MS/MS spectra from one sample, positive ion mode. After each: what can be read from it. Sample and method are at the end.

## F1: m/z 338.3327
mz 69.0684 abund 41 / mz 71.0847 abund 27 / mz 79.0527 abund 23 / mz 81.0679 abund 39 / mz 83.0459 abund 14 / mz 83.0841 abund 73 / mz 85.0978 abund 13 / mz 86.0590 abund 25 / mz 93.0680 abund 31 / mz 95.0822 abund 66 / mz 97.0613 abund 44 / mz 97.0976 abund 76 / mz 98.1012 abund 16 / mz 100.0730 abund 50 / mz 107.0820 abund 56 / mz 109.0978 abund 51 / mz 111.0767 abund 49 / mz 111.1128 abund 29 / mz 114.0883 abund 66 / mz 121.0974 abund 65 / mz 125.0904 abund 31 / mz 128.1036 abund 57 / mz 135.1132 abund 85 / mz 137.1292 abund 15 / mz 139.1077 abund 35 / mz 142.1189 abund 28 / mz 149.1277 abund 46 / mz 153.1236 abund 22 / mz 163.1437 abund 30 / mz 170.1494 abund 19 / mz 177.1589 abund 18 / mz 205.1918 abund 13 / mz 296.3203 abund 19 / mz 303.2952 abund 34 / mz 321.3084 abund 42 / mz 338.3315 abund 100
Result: Mass differences fit NH3 to 321.3084, H2O + NH3 to 303.2952, C2H2O to 296.3203. Small ions: 86.0590 C4H8NO+, 83.0841 C6H11+, 71.0847 C5H11+, 69.0684 C5H9+. Retention 550 s.

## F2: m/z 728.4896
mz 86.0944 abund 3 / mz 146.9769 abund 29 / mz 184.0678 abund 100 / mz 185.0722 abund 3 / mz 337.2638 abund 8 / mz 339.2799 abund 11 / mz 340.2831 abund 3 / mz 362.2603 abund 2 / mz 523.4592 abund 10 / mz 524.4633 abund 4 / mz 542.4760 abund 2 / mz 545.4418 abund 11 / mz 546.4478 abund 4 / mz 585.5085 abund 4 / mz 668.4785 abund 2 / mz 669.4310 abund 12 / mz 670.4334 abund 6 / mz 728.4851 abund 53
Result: Tentative composition C39H71NO9P+. A better scan would help confirm this. Retention 552 s.

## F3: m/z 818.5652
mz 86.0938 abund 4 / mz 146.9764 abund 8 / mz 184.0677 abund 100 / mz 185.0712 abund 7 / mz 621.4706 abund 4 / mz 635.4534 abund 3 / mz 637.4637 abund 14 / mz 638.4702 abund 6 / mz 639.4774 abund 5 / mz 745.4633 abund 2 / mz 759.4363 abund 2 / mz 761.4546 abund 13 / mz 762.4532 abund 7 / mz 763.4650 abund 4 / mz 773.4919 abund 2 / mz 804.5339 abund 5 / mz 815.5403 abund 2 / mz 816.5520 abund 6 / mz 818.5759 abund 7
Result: Tentative composition C47H81NO8P+. A better scan would help confirm this. Some main peaks are unassigned, so the spectrum may be mixed. Retention 553 s.

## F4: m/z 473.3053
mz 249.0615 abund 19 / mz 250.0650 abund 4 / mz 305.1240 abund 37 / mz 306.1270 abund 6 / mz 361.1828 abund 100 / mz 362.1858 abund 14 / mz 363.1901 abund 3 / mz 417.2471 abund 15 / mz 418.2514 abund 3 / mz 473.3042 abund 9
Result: Formula candidates: C25H45O8+ 0.15. Retention 554 s.

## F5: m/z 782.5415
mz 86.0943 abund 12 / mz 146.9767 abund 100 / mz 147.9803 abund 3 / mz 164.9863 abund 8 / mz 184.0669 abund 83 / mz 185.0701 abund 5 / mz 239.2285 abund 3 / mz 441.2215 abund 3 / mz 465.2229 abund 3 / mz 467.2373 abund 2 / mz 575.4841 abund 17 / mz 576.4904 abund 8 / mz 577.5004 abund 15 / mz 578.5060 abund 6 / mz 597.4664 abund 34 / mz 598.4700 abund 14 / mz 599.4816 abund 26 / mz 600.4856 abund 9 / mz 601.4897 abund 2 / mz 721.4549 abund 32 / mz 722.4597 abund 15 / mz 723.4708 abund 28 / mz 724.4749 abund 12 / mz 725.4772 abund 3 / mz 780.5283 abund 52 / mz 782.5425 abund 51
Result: Mass differences fit C3H9N to 723.4708. Small ions: 86.0943 C5H12N+. Retention 578 s.

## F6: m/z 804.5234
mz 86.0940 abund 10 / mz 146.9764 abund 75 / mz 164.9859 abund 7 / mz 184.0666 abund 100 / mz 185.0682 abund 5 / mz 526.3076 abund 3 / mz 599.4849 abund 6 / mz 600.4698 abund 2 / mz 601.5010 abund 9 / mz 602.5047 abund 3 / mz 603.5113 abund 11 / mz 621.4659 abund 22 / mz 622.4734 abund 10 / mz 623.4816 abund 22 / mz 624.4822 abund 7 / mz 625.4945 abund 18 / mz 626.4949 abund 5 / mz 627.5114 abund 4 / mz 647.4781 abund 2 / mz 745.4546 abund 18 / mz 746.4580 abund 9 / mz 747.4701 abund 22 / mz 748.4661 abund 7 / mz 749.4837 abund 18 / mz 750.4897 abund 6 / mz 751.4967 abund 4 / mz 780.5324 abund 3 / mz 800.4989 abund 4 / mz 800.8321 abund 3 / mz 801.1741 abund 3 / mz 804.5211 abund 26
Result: Mass differences fit C3H9N to 745.4546. Small ions: 86.0940 C5H12N+. Retention 584 s.

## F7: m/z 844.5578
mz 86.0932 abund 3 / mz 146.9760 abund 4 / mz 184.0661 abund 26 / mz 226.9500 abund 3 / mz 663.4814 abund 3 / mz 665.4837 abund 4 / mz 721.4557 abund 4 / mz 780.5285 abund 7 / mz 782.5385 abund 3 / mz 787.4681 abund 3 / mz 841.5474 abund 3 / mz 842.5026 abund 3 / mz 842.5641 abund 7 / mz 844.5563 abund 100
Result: Tentative composition C45H83NO11P+. A better scan would help confirm this. Retention 603 s.

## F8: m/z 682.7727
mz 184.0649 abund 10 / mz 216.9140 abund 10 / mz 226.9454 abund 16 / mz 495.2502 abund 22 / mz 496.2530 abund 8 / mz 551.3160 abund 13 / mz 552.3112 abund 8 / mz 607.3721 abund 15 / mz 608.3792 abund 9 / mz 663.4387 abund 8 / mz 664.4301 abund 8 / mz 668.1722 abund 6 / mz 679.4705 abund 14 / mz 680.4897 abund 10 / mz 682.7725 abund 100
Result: Reads as inorganic or metal-containing ion. A better scan would help confirm this. Confidence 0.72. Retention 608 s.

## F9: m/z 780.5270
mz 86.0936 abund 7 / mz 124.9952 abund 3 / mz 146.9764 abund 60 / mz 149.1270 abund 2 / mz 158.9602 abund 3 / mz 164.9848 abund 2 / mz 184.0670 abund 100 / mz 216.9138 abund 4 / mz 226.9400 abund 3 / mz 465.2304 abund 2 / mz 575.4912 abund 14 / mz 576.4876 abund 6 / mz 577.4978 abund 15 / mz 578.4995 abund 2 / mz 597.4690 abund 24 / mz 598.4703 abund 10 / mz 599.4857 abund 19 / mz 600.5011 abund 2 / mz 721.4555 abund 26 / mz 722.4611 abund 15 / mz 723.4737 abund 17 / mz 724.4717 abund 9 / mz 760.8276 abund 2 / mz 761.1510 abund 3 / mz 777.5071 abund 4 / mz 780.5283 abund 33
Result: Tentative composition C42H80KNO7P+. Another ion of the same compound would help confirm this. Retention 614 s.

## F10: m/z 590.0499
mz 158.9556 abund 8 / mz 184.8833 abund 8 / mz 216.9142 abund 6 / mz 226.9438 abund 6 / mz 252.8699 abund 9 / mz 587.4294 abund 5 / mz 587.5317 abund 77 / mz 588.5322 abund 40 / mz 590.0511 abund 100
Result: Reads as inorganic or metal-containing ion. Confidence 0.80. Retention 614 s.

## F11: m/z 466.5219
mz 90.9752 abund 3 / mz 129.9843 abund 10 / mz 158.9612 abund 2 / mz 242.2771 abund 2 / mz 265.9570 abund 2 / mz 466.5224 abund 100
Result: Reads as inorganic or metal-containing ion. Confidence 0.80. Retention 637 s.

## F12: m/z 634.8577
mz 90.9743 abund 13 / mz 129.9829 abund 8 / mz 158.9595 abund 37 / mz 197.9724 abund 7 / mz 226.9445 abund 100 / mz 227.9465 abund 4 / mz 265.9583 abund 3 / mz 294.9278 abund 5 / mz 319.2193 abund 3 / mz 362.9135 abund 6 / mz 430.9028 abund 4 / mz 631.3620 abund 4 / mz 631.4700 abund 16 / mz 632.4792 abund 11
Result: Reads as inorganic or metal-containing ion. Confidence 0.80. Retention 637 s.

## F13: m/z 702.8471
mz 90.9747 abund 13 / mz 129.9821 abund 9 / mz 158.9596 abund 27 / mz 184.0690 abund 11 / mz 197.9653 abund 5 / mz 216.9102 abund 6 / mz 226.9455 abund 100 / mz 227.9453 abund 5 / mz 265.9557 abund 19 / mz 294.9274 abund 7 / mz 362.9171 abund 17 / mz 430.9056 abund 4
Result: Probably not a sample metabolite as such: salt cluster ion, C7H14O21P2Na9+. Confidence 0.82. Retention 639 s.

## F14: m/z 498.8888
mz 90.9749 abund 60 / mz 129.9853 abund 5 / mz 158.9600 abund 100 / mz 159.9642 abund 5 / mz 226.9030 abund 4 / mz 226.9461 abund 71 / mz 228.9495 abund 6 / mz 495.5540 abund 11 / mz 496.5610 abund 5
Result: Reads as inorganic or metal-containing ion. Confidence 0.80. Retention 643 s.

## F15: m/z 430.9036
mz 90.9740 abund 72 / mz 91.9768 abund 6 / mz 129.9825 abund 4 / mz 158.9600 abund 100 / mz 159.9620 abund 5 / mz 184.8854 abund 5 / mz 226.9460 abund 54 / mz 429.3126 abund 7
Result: Reads as inorganic or metal-containing ion. Confidence 0.80. Retention 643 s.

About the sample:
Species: Mus musculus
Instrument: impact
Preparation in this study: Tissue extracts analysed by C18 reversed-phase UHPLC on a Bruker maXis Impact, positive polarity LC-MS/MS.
Run details: method: C18 RP-UHPLC positive maXis Impact; treatment: Candida colonization; material: uterus
MassIVE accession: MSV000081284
